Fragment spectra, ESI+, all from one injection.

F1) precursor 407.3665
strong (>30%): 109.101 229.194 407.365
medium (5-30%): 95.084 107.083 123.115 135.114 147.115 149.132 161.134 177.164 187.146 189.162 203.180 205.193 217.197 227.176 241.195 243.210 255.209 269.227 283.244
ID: Tentative composition C30H47+. This scan alone may not settle the call. Elutes at 19.5 min.
Peak formulas, by exact mass: 95.084 C7H11+; 109.101 C8H13+; 177.164 C13H21+; 187.146 C14H19+; 189.162 C14H21+; 203.180 C15H23+; 205.193 C15H25+; 229.194 C17H25+ loss of C13H22; 241.195 C18H25+ loss of C12H22; 243.210 C18H27+ loss of C12H20; 255.209 C19H27+ loss of C11H20; 269.227 C20H29+ loss of C10H18; 283.244 C21H31+ loss of C9H16; 407.365 C30H47+ precursor

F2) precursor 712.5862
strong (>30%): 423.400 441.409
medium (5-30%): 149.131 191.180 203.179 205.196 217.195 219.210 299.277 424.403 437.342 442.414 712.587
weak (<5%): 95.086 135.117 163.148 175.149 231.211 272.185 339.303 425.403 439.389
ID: Formula candidates: C45H78NO5+ (96% of fragment height). If right, neutral C45H74O5, [M+NH4]+. If C45H78NO5+: fragment formulas: 441.409 C31H53O+, 439.389 C31H51O+, 437.342 C30H45O2+, 423.400 C31H51+, 339.303 C25H39+, 272.185 C14H26NO4+, 231.211 C17H27+, 219.210 C16H27+, 217.195 C16H25+, 205.196 C15H25+, 203.179 C15H23+, 191.180 C14H23+, 95.086 C7H11+. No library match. Elutes at 19.3 min.

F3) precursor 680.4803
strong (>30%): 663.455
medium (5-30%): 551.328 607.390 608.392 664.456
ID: Likely Tris(2,4-di-tert-butylphenyl)phosphate, CC(C)(C)c1ccc(OP(=O)(Oc2ccc(C(C)(C)C)cc2C(C)(C)C)Oc2ccc(C(C)(C)C)cc2C(C)(C)C)c(C(C)(C)C)c1 (C42H63O4P, [M+NH4]+). This scan alone may not settle the call. Elutes at 19.5 min.
Peak formulas, by exact mass: 551.328 C34H48O4P+ loss of C8H19N; 607.390 C38H56O4P+ loss of C4H11N; 663.455 C42H64O4P+ loss of NH3
Chance of each structure for C42H63O4P [M+NH4]+: Tris(2,4-di-tert-butylphenyl)phosphate, CC(C)(C)c1ccc(OP(=O)(Oc2ccc(C(C)(C)C)cc2C(C)(C)C)Oc2ccc(C(C)(C)C)cc2C(C)(C)C)c(C(C)(C)C)c1: 0.71; not listed: 0.29

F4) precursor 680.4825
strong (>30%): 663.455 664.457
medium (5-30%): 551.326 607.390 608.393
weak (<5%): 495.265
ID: [M+NH4]+ of C42H63O4P; best candidate, uncertain: Tris(2,4-di-tert-butylphenyl)phosphate, CC(C)(C)c1ccc(OP(=O)(Oc2ccc(C(C)(C)C)cc2C(C)(C)C)Oc2ccc(C(C)(C)C)cc2C(C)(C)C)c(C(C)(C)C)c1. Elutes at 19.5 min.
Peak formulas, by exact mass: 551.326 C34H48O4P+ loss of C8H19N; 607.390 C38H56O4P+ loss of C4H11N; 663.455 C42H64O4P+ loss of NH3
Chance of each structure for C42H63O4P [M+NH4]+: Tris(2,4-di-tert-butylphenyl)phosphate, CC(C)(C)c1ccc(OP(=O)(Oc2ccc(C(C)(C)C)cc2C(C)(C)C)Oc2ccc(C(C)(C)C)cc2C(C)(C)C)c(C(C)(C)C)c1: 0.67; not listed: 0.33

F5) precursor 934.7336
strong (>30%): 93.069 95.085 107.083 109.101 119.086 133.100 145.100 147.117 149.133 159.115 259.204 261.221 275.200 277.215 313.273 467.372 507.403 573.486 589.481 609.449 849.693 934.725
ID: No formula scored well. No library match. Elutes at 19.6 min.

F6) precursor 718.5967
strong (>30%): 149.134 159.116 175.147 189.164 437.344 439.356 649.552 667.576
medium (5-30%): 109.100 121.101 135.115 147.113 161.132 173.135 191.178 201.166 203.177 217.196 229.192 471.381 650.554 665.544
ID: No formula scored well. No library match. Elutes at 19.4 min.

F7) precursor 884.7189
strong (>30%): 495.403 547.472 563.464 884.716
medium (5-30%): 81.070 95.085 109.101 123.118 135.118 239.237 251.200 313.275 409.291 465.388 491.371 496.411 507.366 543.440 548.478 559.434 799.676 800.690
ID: No formula scored well. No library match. Elutes at 19.4 min.

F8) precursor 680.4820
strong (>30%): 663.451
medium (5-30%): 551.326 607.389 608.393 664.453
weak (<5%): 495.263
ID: [M+NH4]+ of C42H63O4P; best candidate, uncertain: Tris(2,4-di-tert-butylphenyl)phosphate, CC(C)(C)c1ccc(OP(=O)(Oc2ccc(C(C)(C)C)cc2C(C)(C)C)Oc2ccc(C(C)(C)C)cc2C(C)(C)C)c(C(C)(C)C)c1. Elutes at 19.5 min.
Peak formulas, by exact mass: 551.326 C34H48O4P+ loss of C8H19N; 607.389 C38H56O4P+ loss of C4H11N; 663.451 C42H64O4P+ loss of NH3
Chance of each structure for C42H63O4P [M+NH4]+: Tris(2,4-di-tert-butylphenyl)phosphate, CC(C)(C)c1ccc(OP(=O)(Oc2ccc(C(C)(C)C)cc2C(C)(C)C)Oc2ccc(C(C)(C)C)cc2C(C)(C)C)c(C(C)(C)C)c1: 0.66; not listed: 0.34

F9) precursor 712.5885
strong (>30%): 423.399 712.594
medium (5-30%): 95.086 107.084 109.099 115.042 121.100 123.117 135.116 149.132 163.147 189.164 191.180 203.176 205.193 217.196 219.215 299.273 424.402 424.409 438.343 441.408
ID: Tentative composition C46H79O5+. The selected precursor is its M+1 isotope peak. Elutes at 19.6 min.

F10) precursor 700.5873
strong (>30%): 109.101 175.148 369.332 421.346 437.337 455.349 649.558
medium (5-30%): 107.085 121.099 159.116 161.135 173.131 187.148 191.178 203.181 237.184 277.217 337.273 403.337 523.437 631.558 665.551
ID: Mass differences fit H2O + NH3 to 665.551. No formula scored well. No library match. Elutes at 19.4 min.

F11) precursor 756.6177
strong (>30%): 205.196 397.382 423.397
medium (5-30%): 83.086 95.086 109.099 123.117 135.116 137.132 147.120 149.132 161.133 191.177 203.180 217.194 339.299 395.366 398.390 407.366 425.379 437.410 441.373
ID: Low-mass fragments fit 83.086 C6H11+. Formula candidates: C47H82NO6+ (96% of fragment height); C44H87NO6P+ (96% of fragment height). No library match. Elutes at 19.7 min.

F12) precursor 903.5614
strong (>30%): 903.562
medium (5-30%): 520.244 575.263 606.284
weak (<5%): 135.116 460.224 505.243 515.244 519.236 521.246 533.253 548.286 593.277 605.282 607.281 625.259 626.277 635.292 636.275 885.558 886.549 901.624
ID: Tentative composition C55H75N4O7+. The call may need more than this one scan. Elutes at 19.8 min.
Peak formulas, by exact mass: 548.286 C35H38N3O3+; 575.263 C35H35N4O4+; 593.277 C35H37N4O5+; 605.282 C39H41O6+; 606.284 C38H40NO6+; 607.281 C37H39N2O6+; 625.259 C35H37N4O7+; 626.277 C36H40N3O7+; 636.275 C37H38N3O7+; 885.558 C55H73N4O6+ loss of H2O; 903.562 C55H75N4O7+ precursor

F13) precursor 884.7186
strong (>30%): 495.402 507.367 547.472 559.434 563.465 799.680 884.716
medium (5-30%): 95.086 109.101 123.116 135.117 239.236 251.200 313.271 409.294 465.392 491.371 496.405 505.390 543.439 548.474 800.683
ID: Low-mass fragments fit 95.086 C7H11+. No formula scored well. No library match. Elutes at 19.4 min.

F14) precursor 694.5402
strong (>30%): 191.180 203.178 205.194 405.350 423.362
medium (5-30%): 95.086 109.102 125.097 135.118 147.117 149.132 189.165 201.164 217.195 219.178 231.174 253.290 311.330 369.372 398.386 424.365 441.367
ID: Low-mass fragments fit 109.102 C8H13+. Formula candidates: C44H72NO5+ (97% of fragment height). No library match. Elutes at 19.4 min.

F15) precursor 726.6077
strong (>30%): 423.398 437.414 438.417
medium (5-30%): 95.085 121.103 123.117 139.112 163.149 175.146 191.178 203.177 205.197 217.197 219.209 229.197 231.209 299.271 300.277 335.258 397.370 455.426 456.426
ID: Formula candidates: C46H80NO5+ (96% of fragment height). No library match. Elutes at 19.8 min.

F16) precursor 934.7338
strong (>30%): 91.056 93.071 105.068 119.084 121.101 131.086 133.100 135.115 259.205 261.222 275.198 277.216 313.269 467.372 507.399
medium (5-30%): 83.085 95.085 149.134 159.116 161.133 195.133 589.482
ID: Low-mass fragments fit 93.071 C7H9+, 83.085 C6H11+. No formula scored well. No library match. Elutes at 19.5 min.

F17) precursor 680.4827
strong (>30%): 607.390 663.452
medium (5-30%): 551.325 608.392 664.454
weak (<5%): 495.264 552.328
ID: [M+NH4]+ of C42H63O4P; best candidate, uncertain: Tris(2,4-di-tert-butylphenyl)phosphate, CC(C)(C)c1ccc(OP(=O)(Oc2ccc(C(C)(C)C)cc2C(C)(C)C)Oc2ccc(C(C)(C)C)cc2C(C)(C)C)c(C(C)(C)C)c1. Elutes at 19.5 min.
Peak formulas, by exact mass: 551.325 C34H48O4P+ loss of C8H19N; 607.390 C38H56O4P+ loss of C4H11N; 663.452 C42H64O4P+ loss of NH3
Chance of each structure for C42H63O4P [M+NH4]+: Tris(2,4-di-tert-butylphenyl)phosphate, CC(C)(C)c1ccc(OP(=O)(Oc2ccc(C(C)(C)C)cc2C(C)(C)C)Oc2ccc(C(C)(C)C)cc2C(C)(C)C)c(C(C)(C)C)c1: 0.66; not listed: 0.34

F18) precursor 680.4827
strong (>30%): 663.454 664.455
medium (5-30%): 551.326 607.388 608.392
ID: Tentative composition C42H67NO4P+. Elutes at 19.5 min.
Peak formulas, by exact mass: 551.326 C34H48O4P+ loss of C8H19N; 607.388 C38H56O4P+ loss of C4H11N; 663.454 C42H64O4P+ loss of NH3

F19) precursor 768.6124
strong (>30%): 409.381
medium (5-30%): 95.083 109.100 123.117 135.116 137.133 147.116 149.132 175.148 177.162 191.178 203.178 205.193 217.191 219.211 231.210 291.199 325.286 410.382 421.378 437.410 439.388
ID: Tentative composition C48H82NO6+. Elutes at 19.5 min.
Peak formulas, by exact mass: 109.100 C8H13+; 137.133 C10H17+; 177.162 C13H21+; 191.178 C14H23+; 203.178 C15H23+; 205.193 C15H25+; 219.211 C16H27+; 231.210 C17H27+; 325.286 C24H37+; 409.381 C30H49+; 421.378 C31H49+; 437.410 C32H53+; 439.388 C31H51O+

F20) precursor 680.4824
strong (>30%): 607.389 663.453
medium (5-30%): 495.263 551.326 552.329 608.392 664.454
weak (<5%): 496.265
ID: [M+NH4]+ of C42H63O4P; best candidate, uncertain: Tris(2,4-di-tert-butylphenyl)phosphate, CC(C)(C)c1ccc(OP(=O)(Oc2ccc(C(C)(C)C)cc2C(C)(C)C)Oc2ccc(C(C)(C)C)cc2C(C)(C)C)c(C(C)(C)C)c1. Elutes at 19.5 min.
Peak formulas, by exact mass: 495.263 C30H40O4P+ loss of C12H27N; 551.326 C34H48O4P+ loss of C8H19N; 607.389 C38H56O4P+ loss of C4H11N; 663.453 C42H64O4P+ loss of NH3
Chance of each structure for C42H63O4P [M+NH4]+: Tris(2,4-di-tert-butylphenyl)phosphate, CC(C)(C)c1ccc(OP(=O)(Oc2ccc(C(C)(C)C)cc2C(C)(C)C)Oc2ccc(C(C)(C)C)cc2C(C)(C)C)c(C(C)(C)C)c1: 0.66; not listed: 0.34

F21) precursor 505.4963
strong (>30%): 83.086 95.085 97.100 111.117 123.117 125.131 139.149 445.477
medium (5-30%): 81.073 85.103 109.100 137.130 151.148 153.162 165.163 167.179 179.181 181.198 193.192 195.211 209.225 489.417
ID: Tentative composition C34H65O2+. Elutes at 19.8 min.
Peak formulas, by exact mass: 83.086 C6H11+; 85.103 C6H13+; 95.085 C7H11+; 97.100 C7H13+; 109.100 C8H13+; 111.117 C8H15+; 125.131 C9H17+; 139.149 C10H19+; 151.148 C11H19+; 153.162 C11H21+; 165.163 C12H21+; 167.179 C12H23+; 195.211 C14H27+; 209.225 C15H29+; 445.477 C32H61+ loss of C2H4O2

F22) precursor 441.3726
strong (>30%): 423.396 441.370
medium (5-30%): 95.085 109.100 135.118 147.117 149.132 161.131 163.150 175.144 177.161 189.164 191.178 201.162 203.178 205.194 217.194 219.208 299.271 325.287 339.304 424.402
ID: Composition C30H49O2+; not identified further. Elutes at 19.6 min.
Peak formulas, by exact mass: 95.085 C7H11+; 109.100 C8H13+; 189.164 C14H21+; 191.178 C14H23+; 201.162 C15H21+; 203.178 C15H23+; 205.194 C15H25+; 217.194 C16H25+; 219.208 C16H27+; 299.271 C22H35+ loss of C8H14O2; 325.287 C24H37+ loss of C6H12O2; 339.304 C25H39+ loss of C5H10O2; 441.370 C30H49O2+ precursor

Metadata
Source given for the study: eudicotyledons
Instrument: Maxis II q-TOF
Preparation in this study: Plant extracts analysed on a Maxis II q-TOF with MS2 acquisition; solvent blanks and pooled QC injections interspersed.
Dataset: Various plant parts
